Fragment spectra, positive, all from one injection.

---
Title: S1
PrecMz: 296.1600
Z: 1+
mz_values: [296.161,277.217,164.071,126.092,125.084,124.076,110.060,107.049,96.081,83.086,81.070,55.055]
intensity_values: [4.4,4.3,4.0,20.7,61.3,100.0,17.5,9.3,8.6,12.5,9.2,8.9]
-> Tentative composition C14H22N3O4+. The call may need more than this one scan. Confidence 0.57. Observed at 3.8 min.
Assigned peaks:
  55.055 = C4H7+
  81.070 = C6H9+
  83.086 = C6H11+
  96.081 = C6H10N+
  107.049 = C7H7O+
  110.060 = C6H8NO+
  124.076 = C7H10NO+
  126.092 = C7H12NO+
  164.071 = C9H10NO2+
  296.161 = precursor

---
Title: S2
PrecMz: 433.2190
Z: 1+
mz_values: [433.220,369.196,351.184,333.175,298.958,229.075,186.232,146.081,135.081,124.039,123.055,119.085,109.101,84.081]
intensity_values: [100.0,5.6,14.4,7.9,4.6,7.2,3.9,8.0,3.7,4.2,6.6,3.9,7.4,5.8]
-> Low-mass fragments fit 146.081 C6H12NO3+, 135.081 C9H11O+, 124.039 C6H6NO2+, 119.085 C9H11+, 109.101 C8H13+, 84.081 C5H10N+. Often a marker: 84.081 (lysine or pipecolate immonium); isomers are possible. Observed at 3.8 min.

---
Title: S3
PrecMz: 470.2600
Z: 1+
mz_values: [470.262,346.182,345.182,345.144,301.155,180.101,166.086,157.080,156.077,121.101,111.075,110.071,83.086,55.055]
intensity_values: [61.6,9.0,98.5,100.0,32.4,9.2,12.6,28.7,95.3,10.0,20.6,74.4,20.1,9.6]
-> Low-mass fragments fit 156.077 C6H10N3O2+, 121.101 C9H13+, 110.071 C5H8N3+, 83.086 C6H11+, 55.055 C4H7+. Often a marker: 110.071 (histidine immonium); isomers are possible. Observed at 3.7 min.

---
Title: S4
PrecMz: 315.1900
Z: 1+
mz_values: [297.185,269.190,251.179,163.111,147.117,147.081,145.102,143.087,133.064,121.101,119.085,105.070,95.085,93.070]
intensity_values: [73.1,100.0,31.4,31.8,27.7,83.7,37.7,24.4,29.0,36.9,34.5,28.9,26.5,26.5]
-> Low-mass fragments fit 147.117 C11H15+, 145.102 C11H13+, 121.101 C9H13+, 119.085 C9H11+, 105.070 C8H9+, 95.085 C7H11+, 93.070 C7H9+. Observed at 3.7 min.

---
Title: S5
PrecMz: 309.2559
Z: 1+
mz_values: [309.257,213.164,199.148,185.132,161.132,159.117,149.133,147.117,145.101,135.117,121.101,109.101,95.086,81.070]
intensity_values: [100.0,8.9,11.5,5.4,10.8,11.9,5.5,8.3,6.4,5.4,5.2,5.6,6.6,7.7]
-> Tentative composition C23H33+. This ion alone may not settle the call. Confidence 0.82. Observed at 4.5 min.
Assigned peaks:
  81.070 = C6H9+
  95.086 = C7H11+
  109.101 = C8H13+
  121.101 = C9H13+
  135.117 = C10H15+
  145.101 = C11H13+
  147.117 = C11H15+
  149.133 = C11H17+
  159.117 = C12H15+
  161.132 = C12H17+
  185.132 = C14H17+
  199.148 = C15H19+
  213.164 = C16H21+ (C7H12 lost)
  309.257 = precursor

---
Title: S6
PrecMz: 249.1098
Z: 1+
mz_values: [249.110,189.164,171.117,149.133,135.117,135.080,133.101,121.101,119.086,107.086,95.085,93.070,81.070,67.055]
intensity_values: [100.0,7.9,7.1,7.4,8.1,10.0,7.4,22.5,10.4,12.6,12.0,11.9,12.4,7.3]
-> C12H18NaO4+; most likely C12H18O4 as [M+Na]+. No structure assigned. Confidence 0.87. Observed at 3.9 min.
Assigned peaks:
  67.055 = C5H7+
  81.070 = C6H9+
  93.070 = C7H9+
  95.085 = C7H11+
  107.086 = C8H11+
  119.086 = C9H11+
  121.101 = C9H13+
  133.101 = C10H13+
  135.080 = C9H11O+
  135.117 = C10H15+
  249.110 = precursor

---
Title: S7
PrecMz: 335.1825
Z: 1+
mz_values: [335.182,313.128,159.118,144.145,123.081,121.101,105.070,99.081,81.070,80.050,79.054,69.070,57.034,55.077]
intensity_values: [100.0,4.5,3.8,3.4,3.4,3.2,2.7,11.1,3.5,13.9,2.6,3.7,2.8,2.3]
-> Tentative composition C17H28NaO5+. The call may need more than this one scan. Confidence 0.67. Observed at 5.0 min.
Assigned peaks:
  57.034 = C3H5O+
  69.070 = C5H9+
  79.054 = C6H7+
  81.070 = C6H9+
  99.081 = C6H11O+
  105.070 = C8H9+
  121.101 = C9H13+
  123.081 = C8H11O+
  335.182 = precursor
Candidates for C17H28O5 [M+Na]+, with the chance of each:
  Arteether, CCOC1OC2OC3(C)CCC4C(C)CCC(C1C)C24OO3, p=6%
  C=CCC1(C)C2OC(C)(C)OC2OC1(C)C1COC(C)(C)O1, p=4%
  something else, p=90%

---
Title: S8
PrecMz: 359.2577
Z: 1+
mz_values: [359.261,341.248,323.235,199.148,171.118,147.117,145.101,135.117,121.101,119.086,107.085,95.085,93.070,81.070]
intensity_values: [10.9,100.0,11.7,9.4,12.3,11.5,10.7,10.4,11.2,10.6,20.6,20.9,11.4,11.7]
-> [M+H-2H2O]+ of C23H38O5, probably Norcholic acid, CC(CC(=O)O)C1CCC2C3C(O)CC4CC(O)CCC4(C)C3CC(O)C12C. Confidence 0.74. Observed at 4.5 min.
Assigned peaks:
  81.070 = C6H9+
  93.070 = C7H9+
  95.085 = C7H11+
  107.085 = C8H11+
  119.086 = C9H11+
  121.101 = C9H13+
  135.117 = C10H15+
  145.101 = C11H13+
  147.117 = C11H15+
  171.118 = C13H15+
  199.148 = C15H19+
  341.248 = C23H33O2+ (H2O lost)
  359.261 = precursor
Candidates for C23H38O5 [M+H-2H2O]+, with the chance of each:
  Norcholic acid, CC(CC(=O)O)C1CCC2C3C(O)CC4CC(O)CCC4(C)C3CC(O)C12C, p=74%
  Noravicholic acid, CC(CC(=O)O)C1C(O)CC2C3C(O)CC4CC(O)CCC4(C)C3CCC21C, p=5%
  something else, p=21%

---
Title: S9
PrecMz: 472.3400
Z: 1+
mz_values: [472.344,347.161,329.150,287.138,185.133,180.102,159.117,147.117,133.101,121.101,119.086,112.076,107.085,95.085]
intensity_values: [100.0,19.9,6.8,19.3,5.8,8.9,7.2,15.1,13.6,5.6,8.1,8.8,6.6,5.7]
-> Tentative composition C29H46NO4+. This ion alone may not settle the call. Confidence 0.56. Observed at 4.1 min.
Assigned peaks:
  95.085 = C7H11+
  107.085 = C8H11+
  119.086 = C9H11+
  121.101 = C9H13+
  133.101 = C10H13+
  147.117 = C11H15+
  159.117 = C12H15+
  180.102 = C10H14NO2+
  185.133 = C14H17+
  472.344 = precursor

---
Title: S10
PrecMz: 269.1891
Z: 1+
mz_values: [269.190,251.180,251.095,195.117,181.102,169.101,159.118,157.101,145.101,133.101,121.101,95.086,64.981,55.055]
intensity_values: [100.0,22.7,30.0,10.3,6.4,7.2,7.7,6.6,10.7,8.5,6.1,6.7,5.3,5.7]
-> Tentative composition C19H25O+. Confidence 0.78. Observed at 4.4 min.
Assigned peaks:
  55.055 = C4H7+
  95.086 = C7H11+
  121.101 = C9H13+
  133.101 = C10H13+
  145.101 = C11H13+
  157.101 = C12H13+
  159.118 = C12H15+
  169.101 = C13H13+
  181.102 = C14H13+ (C5H12O lost)
  195.117 = C15H15+ (C4H10O lost)
  251.180 = C19H23+ (H2O lost)
  269.190 = precursor
Candidates, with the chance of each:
  CC1CCC2=C3C=CC4=CC(=O)CCC4(C)C3CCC21 as [M+H]+, p=13%
  CC12CCC3C(C=CC4=CC=CCC43C)C1CCC2=O as [M+H]+, p=11%
  CC12C=CC(O)CC1=CCC1C2CCC2(C)C(=O)CCC12 as [M+H-H2O]+, p=6%
  something else, p=70%

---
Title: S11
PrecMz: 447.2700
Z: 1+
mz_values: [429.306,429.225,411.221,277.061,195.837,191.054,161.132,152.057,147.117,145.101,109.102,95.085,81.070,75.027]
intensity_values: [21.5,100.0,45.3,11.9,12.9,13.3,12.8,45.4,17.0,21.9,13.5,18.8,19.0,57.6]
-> Tentative composition C24H40NaO6+. A better scan would help confirm this. Observed at 4.6 min.

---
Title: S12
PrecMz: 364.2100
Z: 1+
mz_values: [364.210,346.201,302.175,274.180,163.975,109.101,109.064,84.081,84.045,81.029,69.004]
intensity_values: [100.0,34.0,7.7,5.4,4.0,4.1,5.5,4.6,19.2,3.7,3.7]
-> Tentative composition C18H31NNaO5+. A better scan would help confirm this. Observed at 3.3 min.

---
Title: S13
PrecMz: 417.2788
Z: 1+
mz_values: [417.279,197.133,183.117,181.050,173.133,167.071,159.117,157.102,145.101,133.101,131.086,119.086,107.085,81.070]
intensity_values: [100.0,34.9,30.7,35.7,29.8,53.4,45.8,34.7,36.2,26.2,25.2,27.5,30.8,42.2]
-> Tentative composition C29H37O2+. Confidence 0.53. Observed at 4.2 min.
Assigned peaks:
  81.070 = C6H9+
  107.085 = C8H11+
  119.086 = C9H11+
  131.086 = C10H11+
  133.101 = C10H13+
  145.101 = C11H13+
  157.102 = C12H13+
  159.117 = C12H15+
  173.133 = C13H17+
  183.117 = C14H15+
  197.133 = C15H17+
  417.279 = precursor

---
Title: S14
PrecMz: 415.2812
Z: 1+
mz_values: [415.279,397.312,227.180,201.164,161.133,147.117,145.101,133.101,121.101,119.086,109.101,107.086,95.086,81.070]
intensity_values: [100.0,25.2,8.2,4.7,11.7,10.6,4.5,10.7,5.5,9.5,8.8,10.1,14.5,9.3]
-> Low-mass fragments fit 161.133 C12H17+, 147.117 C11H15+, 145.101 C11H13+, 133.101 C10H13+, 121.101 C9H13+, 119.086 C9H11+, 109.101 C8H13+, 107.086 C8H11+, 95.086 C7H11+, 81.070 C6H9+. Observed at 5.3 min.

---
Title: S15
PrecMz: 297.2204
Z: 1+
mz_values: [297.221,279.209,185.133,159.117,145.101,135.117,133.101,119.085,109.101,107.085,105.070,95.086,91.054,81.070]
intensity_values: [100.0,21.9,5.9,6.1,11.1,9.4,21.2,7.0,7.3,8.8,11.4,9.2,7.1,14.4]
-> Tentative composition C21H29O+. Confidence 0.77. Observed at 5.4 min.
Assigned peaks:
  81.070 = C6H9+
  91.054 = C7H7+
  95.086 = C7H11+
  105.070 = C8H9+
  107.085 = C8H11+
  109.101 = C8H13+
  119.085 = C9H11+
  133.101 = C10H13+
  135.117 = C10H15+
  145.101 = C11H13+
  159.117 = C12H15+
  185.133 = C14H17+
  297.221 = precursor
Candidates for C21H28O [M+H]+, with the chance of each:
  C#CC1(O)CCC2C3CC=C4C=CCCC4C3CCC21CC, p=11%
  something else, p=89%

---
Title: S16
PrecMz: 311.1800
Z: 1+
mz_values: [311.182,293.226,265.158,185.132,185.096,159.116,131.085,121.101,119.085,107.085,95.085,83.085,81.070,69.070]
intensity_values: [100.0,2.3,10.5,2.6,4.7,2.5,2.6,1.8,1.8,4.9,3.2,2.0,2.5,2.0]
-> Low-mass fragments fit 159.116 C12H15+, 131.085 C10H11+, 121.101 C9H13+, 119.085 C9H11+, 107.085 C8H11+, 95.085 C7H11+, 83.085 C6H11+, 81.070 C6H9+, 69.070 C5H9+. Observed at 4.5 min.

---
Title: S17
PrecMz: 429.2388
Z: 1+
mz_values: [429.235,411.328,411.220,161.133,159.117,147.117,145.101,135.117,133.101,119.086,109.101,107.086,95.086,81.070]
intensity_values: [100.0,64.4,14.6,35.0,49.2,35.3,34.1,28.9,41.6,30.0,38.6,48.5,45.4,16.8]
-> Low-mass fragments fit 161.133 C12H17+, 159.117 C12H15+, 147.117 C11H15+, 145.101 C11H13+, 135.117 C10H15+, 133.101 C10H13+, 119.086 C9H11+, 109.101 C8H13+, 107.086 C8H11+, 95.086 C7H11+, 81.070 C6H9+. Observed at 5.4 min.

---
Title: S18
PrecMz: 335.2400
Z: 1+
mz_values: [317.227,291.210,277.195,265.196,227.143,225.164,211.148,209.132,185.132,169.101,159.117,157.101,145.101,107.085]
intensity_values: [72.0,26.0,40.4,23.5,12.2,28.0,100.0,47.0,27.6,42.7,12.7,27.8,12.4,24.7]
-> Low-mass fragments fit 159.117 C12H15+, 145.101 C11H13+, 107.085 C8H11+. Observed at 5.5 min.

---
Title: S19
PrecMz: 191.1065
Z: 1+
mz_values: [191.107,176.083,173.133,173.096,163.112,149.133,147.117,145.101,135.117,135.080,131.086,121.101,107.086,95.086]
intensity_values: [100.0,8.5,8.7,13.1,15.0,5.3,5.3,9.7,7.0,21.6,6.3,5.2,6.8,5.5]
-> Composition C12H15O2+; not identified further. A better scan would help confirm this. Confidence 0.98. Observed at 5.2 min.
Assigned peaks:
  95.086 = C7H11+ (C5H4O2 lost)
  107.086 = C8H11+ (C4H4O2 lost)
  121.101 = C9H13+ (C3H2O2 lost)
  131.086 = C10H11+ (C2H4O2 lost)
  135.080 = C9H11O+ (C3H4O lost)
  135.117 = C10H15+ (C2O2 lost)
  145.101 = C11H13+ (CH2O2 lost)
  147.117 = C11H15+ (CO2 lost)
  163.112 = C11H15O+ (CO lost)
  173.096 = C12H13O+ (H2O lost)
  176.083 = C11H12O2+•
  191.107 = precursor

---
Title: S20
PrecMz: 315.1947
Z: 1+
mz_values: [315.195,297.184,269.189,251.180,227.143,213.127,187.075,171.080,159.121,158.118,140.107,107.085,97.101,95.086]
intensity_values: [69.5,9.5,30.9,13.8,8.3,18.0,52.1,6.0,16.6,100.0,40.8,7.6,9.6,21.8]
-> Composition C20H27O3+; not identified further. A better scan would help confirm this. Observed at 4.7 min.

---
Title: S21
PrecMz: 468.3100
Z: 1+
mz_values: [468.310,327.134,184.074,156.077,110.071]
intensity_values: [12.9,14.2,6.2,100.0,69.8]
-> Low-mass fragments fit 156.077 C6H10N3O2+, 110.071 C5H8N3+. Often a marker: 110.071 (histidine immonium); isomers are possible. Observed at 3.3 min.

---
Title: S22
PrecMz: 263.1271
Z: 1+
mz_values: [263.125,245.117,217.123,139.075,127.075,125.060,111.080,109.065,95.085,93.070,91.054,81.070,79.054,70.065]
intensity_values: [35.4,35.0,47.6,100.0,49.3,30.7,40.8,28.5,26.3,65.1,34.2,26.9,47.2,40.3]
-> Neutral losses: H2O to 245.117. Low-mass fragments fit 127.075 C7H11O2+, 125.060 C7H9O2+, 111.080 C7H11O+, 109.065 C7H9O+, 95.085 C7H11+, 93.070 C7H9+, 91.054 C7H7+, 81.070 C6H9+, 79.054 C6H7+, 70.065 C4H8N+. Often a marker: 91.054 (benzyl or tropylium), 70.065 (proline immonium); isomers are possible. Observed at 3.4 min.

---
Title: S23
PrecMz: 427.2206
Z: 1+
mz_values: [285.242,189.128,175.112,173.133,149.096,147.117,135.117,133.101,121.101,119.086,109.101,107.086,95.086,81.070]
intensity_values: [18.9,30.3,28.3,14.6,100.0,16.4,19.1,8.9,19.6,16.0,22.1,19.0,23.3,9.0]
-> Low-mass fragments fit 173.133 C13H17+, 149.096 C10H13O+, 147.117 C11H15+, 135.117 C10H15+, 133.101 C10H13+, 121.101 C9H13+, 119.086 C9H11+, 109.101 C8H13+, 107.086 C8H11+, 95.086 C7H11+, 81.070 C6H9+. Observed at 5.5 min.

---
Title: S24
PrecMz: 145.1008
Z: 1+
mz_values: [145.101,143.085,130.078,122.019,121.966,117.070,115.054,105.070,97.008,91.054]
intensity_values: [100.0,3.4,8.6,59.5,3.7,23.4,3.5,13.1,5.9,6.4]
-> Composition C11H13+; not identified further. May be an in-source fragment. Observed at 3.6 min.

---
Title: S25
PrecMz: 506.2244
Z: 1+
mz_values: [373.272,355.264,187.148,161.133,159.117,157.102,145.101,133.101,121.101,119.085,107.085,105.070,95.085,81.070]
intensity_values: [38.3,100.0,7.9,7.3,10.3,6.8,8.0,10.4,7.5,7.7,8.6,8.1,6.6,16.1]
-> Low-mass fragments fit 161.133 C12H17+, 159.117 C12H15+, 157.102 C12H13+, 145.101 C11H13+, 133.101 C10H13+, 121.101 C9H13+, 119.085 C9H11+, 107.085 C8H11+, 105.070 C8H9+, 95.085 C7H11+, 81.070 C6H9+. Observed at 4.2 min.

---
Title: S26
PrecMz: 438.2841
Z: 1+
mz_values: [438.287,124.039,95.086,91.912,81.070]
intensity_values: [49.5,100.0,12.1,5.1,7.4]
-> Tentative composition C24H40NO6+. The call may need more than this one scan. Confidence 0.72. Observed at 3.7 min.
Assigned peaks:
  81.070 = C6H9+
  95.086 = C7H11+
  438.287 = precursor

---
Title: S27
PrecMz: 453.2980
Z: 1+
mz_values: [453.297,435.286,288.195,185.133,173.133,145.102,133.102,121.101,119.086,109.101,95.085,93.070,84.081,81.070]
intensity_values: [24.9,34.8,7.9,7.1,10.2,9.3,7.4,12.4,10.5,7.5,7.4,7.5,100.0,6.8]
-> Low-mass fragments fit 173.133 C13H17+, 133.102 C10H13+, 121.101 C9H13+, 119.086 C9H11+, 109.101 C8H13+, 95.085 C7H11+, 93.070 C7H9+, 84.081 C5H10N+, 81.070 C6H9+. Often a marker: 84.081 (lysine or pipecolate immonium); isomers are possible. Observed at 3.6 min.

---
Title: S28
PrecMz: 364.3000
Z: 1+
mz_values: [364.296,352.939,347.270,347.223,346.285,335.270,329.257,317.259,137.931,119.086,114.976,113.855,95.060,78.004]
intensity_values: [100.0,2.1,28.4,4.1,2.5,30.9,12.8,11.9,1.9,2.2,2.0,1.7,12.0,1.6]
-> Low-mass fragments fit 119.086 C9H11+, 95.060 C5H7N2+. Observed at 3.9 min.

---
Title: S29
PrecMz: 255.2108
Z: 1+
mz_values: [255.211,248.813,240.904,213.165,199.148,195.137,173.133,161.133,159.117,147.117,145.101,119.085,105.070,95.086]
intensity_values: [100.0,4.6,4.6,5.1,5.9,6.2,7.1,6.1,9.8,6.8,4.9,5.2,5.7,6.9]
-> Tentative composition C19H27+. Confidence 0.74. Observed at 5.0 min.
Assigned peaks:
  95.086 = C7H11+
  105.070 = C8H9+
  119.085 = C9H11+
  145.101 = C11H13+
  147.117 = C11H15+
  159.117 = C12H15+ (C7H12 lost)
  161.133 = C12H17+ (C7H10 lost)
  173.133 = C13H17+ (C6H10 lost)
  199.148 = C15H19+ (C4H8 lost)
  255.211 = precursor

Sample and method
Sample origin: Mus musculus
Acquired on: Q Exactive
Sample metadata: latitude and longitude as deposited: 40.10 N, 107.25 W; treatment: heat-killed Mycobacterium vaccae immunization (vs vehicle); strain: C57BL/6N; method: C18 reverse phase, positive mode, Q Exactive; material: feces; time: day -1; setting: chronic disruption of rhythms; social defeat: SD
Data set: ONR Primary - Stool
